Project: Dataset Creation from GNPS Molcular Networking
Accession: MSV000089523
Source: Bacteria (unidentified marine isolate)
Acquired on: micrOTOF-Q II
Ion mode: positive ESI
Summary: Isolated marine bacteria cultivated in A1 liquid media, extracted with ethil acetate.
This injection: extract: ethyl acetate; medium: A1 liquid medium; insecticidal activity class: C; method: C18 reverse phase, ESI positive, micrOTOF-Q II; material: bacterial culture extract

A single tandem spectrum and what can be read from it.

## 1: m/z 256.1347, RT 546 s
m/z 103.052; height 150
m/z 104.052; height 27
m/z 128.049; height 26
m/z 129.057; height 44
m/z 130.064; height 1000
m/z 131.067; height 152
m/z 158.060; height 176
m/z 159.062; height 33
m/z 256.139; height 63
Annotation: Ion C16H18NO2+, likely [M+H]+ of C16H17NO2; structure open.
Annotated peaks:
m/z 103.052 C8H7+
m/z 130.064 C9H8N+
m/z 158.060 C10H8NO+
